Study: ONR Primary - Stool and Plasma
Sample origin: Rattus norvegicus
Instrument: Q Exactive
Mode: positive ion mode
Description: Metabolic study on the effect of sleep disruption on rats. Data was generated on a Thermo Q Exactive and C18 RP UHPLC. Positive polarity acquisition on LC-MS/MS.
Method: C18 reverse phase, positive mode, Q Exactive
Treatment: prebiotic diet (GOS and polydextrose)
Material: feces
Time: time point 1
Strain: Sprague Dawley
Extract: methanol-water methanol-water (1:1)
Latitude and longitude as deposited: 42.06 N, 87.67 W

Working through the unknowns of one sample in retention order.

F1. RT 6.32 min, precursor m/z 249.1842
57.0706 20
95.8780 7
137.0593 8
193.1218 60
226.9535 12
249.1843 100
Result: Likely 3',5'-Bis(tert-butyl)-4'-hydroxyacetophenone, CC(=O)c1cc(C(C)(C)C)c(O)c(C(C)(C)C)c1 (C16H24O2, [M+H]+).
Chance of each structure for C16H24O2 [M+H]+: 3',5'-Bis(tert-butyl)-4'-hydroxyacetophenone, CC(=O)c1cc(C(C)(C)C)c(O)c(C(C)(C)C)c1: 0.75 | 1-(3,5-ditert-butyl-2-hydroxyphenyl)ethanone, CC(=O)c1cc(C(C)(C)C)cc(C(C)(C)C)c1O: 0.03 | 7-tert-butyl-2,2,8-trimethyl-3,4-dihydrochromen-6-ol, Cc1c2c(cc(O)c1C(C)(C)C)CCC(C)(C)O2: 0.03 | not listed: 0.19
Annotated peaks: 57.0706 C4H9+ from *C(C)(C)C | 137.0593 C8H9O2+ | 193.1218 C12H17O2+ from *c1cc(C(C)=O)cc(C(C)(C)C)c1O | 249.1843 C16H25O2+ precursor

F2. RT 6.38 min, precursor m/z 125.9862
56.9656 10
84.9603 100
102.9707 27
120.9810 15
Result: Probably not a sample metabolite as such: calcium adduct ion, CaC3H4NO2+.

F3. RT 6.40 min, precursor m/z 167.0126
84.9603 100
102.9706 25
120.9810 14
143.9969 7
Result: Likely inorganic or metal-containing ion.

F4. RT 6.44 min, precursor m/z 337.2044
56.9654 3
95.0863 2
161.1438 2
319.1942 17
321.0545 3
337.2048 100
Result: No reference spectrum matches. Ranked ion formulas (unconfirmed): C19H30ClN2O+ (53% of fragment height). Precursor loses H2O to 319.1942. Fragments with one fitting formula: 95.0863 C7H11+.

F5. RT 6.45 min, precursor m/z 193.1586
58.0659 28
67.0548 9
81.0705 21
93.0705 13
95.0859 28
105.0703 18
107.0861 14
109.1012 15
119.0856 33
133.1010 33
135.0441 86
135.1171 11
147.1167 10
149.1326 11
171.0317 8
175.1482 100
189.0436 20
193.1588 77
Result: Likely formula C13H20O ([M+H]+, ion C13H21O+).
Annotated peaks: 67.0548 C5H7+ | 81.0705 C6H9+ | 93.0705 C7H9+ | 95.0859 C7H11+ | 105.0703 C8H9+ | 107.0861 C8H11+ | 109.1012 C8H13+ | 119.0856 C9H11+ | 133.1010 C10H13+ | 135.1171 C10H15+ | 147.1167 C11H15+ | 149.1326 C11H17+ | 175.1482 C13H19+ | 193.1588 C13H21O+ precursor

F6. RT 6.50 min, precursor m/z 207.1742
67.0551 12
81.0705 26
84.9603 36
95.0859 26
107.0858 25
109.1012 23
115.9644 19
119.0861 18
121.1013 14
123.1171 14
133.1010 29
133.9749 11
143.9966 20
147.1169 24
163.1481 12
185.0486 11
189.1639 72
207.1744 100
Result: Likely formula C14H22O ([M+H]+, ion C14H23O+).
Annotated peaks: 67.0551 C5H7+ | 81.0705 C6H9+ | 95.0859 C7H11+ | 107.0858 C8H11+ | 109.1012 C8H13+ | 119.0861 C9H11+ | 121.1013 C9H13+ | 123.1171 C9H15+ | 133.1010 C10H13+ | 147.1169 C11H15+ | 163.1481 C12H19+ | 189.1639 C14H21+ | 207.1744 C14H23O+ precursor

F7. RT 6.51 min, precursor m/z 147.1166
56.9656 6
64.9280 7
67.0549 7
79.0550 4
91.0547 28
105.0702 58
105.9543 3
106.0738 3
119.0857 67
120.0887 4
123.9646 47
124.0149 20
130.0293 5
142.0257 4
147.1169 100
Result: Tentative composition C11H15+. This scan alone may not settle the call.
Annotated peaks: 67.0549 C5H7+ | 79.0550 C6H7+ | 91.0547 C7H7+ | 105.0702 C8H9+ | 119.0857 C9H11+ | 147.1169 C11H15+ precursor

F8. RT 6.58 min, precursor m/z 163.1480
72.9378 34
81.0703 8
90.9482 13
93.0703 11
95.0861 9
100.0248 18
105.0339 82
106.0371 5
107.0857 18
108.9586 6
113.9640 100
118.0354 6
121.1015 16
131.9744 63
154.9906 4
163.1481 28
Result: Tentative composition C12H19+. Some main peaks are unassigned, so the spectrum may be mixed.

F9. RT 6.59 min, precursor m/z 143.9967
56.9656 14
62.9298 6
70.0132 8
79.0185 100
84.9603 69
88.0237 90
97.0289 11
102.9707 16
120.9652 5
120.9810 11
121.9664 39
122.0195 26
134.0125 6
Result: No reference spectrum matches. No confident formula. Fragments with one fitting formula: 97.0289 C5H5O2+, 79.0185 C5H3O+.

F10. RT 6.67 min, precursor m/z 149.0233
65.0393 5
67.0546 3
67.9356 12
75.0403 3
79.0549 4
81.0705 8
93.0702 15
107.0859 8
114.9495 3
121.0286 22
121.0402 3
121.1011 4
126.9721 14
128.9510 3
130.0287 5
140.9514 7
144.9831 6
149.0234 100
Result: Tentative composition C8H5O3+.

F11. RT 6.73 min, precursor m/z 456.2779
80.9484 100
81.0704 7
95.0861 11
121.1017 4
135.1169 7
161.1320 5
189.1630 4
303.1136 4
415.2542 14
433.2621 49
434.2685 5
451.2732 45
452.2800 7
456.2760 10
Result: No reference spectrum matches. No confident formula. Fragments with one fitting formula: 135.1169 C10H15+, 95.0861 C7H11+, 81.0704 C6H9+.

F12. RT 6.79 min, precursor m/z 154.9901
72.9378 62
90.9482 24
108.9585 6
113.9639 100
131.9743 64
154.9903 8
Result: Likely inorganic or metal-containing ion.

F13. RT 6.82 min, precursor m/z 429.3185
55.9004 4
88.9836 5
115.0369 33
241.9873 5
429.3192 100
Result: Tentative composition C22H46NaO6+.
Annotated peaks: 115.0369 C3H8NaO3+ | 429.3192 C22H46NaO6+ precursor

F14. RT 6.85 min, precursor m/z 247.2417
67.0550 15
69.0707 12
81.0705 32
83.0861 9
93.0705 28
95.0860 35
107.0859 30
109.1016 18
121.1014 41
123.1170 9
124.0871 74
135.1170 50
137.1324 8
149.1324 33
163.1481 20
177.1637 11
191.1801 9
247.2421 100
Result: Ion formula C18H31+; adduct and structure open.
Annotated peaks: 67.0550 C5H7+ | 69.0707 C5H9+ | 81.0705 C6H9+ | 83.0861 C6H11+ | 93.0705 C7H9+ | 95.0860 C7H11+ | 107.0859 C8H11+ | 109.1016 C8H13+ | 121.1014 C9H13+ | 123.1170 C9H15+ | 135.1170 C10H15+ | 137.1324 C10H17+ | 149.1324 C11H17+ | 163.1481 C12H19+ | 177.1637 C13H21+ | 191.1801 C14H23+ | 247.2421 C18H31+ precursor

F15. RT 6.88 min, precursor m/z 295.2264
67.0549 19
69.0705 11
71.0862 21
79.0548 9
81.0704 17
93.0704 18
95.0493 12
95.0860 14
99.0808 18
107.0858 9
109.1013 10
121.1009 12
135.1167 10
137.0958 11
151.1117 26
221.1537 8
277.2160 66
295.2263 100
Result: Likely formula C18H30O3 ([M+H]+, ion C18H31O3+).
Annotated peaks: 67.0549 C5H7+ | 69.0705 C5H9+ | 71.0862 C5H11+ | 79.0548 C6H7+ | 81.0704 C6H9+ | 93.0704 C7H9+ | 95.0493 C6H7O+ | 95.0860 C7H11+ | 99.0808 C6H11O+ | 107.0858 C8H11+ | 109.1013 C8H13+ | 121.1009 C9H13+ | 135.1167 C10H15+ | 137.0958 C9H13O+ | 151.1117 C10H15O+ | 221.1537 C14H21O2+ | 277.2160 C18H29O2+ | 295.2263 C18H31O3+ precursor

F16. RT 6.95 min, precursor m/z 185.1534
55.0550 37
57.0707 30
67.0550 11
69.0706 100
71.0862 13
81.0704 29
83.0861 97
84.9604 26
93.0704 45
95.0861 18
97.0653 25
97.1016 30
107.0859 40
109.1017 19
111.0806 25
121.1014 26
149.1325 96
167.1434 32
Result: Likely delta-Undecalactone, CCCCCCC1CCCC(=O)O1 or a close isomer (C11H20O2, [M+H]+).
Chance of each structure: delta-Undecalactone, CCCCCCC1CCCC(=O)O1 as [M+H]+: 0.31 | 11-hydroxyundecanoic acid, O=C(O)CCCCCCCCCCO as [M+H-H2O]+: 0.06 | CCCCCCC1(C)CCC(=O)O1 as [M+H]+: 0.04 | not listed: 0.59
Annotated peaks: 55.0550 C4H7+ | 57.0707 C4H9+ | 67.0550 C5H7+ | 69.0706 C5H9+ | 71.0862 C5H11+ | 81.0704 C6H9+ | 83.0861 C6H11+ | 93.0704 C7H9+ | 95.0861 C7H11+ | 97.0653 C6H9O+ | 97.1016 C7H13+ | 107.0859 C8H11+ | 109.1017 C8H13+ | 111.0806 C7H11O+ | 121.1014 C9H13+ | 149.1325 C11H17+ | 167.1434 C11H19O+

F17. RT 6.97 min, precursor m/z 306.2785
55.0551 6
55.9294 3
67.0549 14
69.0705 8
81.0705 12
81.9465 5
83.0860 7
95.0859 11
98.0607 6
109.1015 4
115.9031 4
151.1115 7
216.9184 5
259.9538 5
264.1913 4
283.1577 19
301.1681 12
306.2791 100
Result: Ion formula C20H36NO+; adduct and structure open. This scan alone may not settle the call.
Annotated peaks: 55.0551 C4H7+ | 67.0549 C5H7+ | 69.0705 C5H9+ | 81.0705 C6H9+ | 83.0860 C6H11+ | 95.0859 C7H11+ | 98.0607 C5H8NO+ | 109.1015 C8H13+ | 151.1115 C10H15O+ | 306.2791 C20H36NO+ precursor

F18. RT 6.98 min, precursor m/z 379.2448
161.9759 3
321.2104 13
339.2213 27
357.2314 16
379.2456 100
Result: Ion formula C20H36NaO5+; adduct and structure open. This ion alone may not settle the call.

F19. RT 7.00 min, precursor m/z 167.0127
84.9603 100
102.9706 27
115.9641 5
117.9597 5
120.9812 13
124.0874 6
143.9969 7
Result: Likely inorganic or metal-containing ion.

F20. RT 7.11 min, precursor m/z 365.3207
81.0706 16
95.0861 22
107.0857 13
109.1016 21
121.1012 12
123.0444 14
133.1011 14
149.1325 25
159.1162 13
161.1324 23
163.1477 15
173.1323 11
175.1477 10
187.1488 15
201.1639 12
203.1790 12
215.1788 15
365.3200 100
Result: Tentative composition C27H41+.
Annotated peaks: 81.0706 C6H9+ | 95.0861 C7H11+ | 107.0857 C8H11+ | 109.1016 C8H13+ | 121.1012 C9H13+ | 133.1011 C10H13+ | 149.1325 C11H17+ | 159.1162 C12H15+ | 161.1324 C12H17+ | 163.1477 C12H19+ | 173.1323 C13H17+ | 175.1477 C13H19+ | 187.1488 C14H19+ | 201.1639 C15H21+ | 203.1790 C15H23+ | 215.1788 C16H23+ | 365.3200 C27H41+ precursor

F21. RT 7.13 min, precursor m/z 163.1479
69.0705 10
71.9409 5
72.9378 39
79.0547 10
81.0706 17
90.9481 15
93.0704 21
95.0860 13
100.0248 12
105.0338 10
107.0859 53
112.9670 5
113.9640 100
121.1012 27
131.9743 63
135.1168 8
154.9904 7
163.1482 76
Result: Ion formula C12H19+; adduct and structure open. This scan alone may not settle the call.

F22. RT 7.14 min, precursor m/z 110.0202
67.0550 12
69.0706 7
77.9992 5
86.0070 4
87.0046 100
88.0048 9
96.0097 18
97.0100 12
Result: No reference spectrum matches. No confident formula.

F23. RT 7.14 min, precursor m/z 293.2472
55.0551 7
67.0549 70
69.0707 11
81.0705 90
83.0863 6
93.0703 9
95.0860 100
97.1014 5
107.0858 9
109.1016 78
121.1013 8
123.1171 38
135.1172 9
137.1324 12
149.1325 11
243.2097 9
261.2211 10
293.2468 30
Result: A weak lead: FA 18:3 methyl ester, C19H32O2, [M+H]+.
Annotated peaks: 55.0551 C4H7+ | 67.0549 C5H7+ | 69.0707 C5H9+ | 81.0705 C6H9+ | 83.0863 C6H11+ | 93.0703 C7H9+ | 95.0860 C7H11+ | 97.1014 C7H13+ | 107.0858 C8H11+ | 109.1016 C8H13+ | 121.1013 C9H13+ | 123.1171 C9H15+ | 135.1172 C10H15+ | 137.1324 C10H17+ | 149.1325 C11H17+ | 261.2211 C18H29O+ | 293.2468 C19H33O2+ precursor

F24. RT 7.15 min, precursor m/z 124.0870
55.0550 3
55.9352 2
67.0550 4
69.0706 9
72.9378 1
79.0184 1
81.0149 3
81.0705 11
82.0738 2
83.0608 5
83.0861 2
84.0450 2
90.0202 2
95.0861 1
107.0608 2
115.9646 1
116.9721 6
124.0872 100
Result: Tentative composition C6H10N3+.

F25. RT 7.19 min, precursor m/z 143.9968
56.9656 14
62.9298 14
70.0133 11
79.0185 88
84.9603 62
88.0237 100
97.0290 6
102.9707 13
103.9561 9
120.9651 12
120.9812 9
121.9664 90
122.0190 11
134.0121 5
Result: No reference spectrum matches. No confident formula. Fragments with one fitting formula: 97.0290 C5H5O2+, 79.0185 C5H3O+.
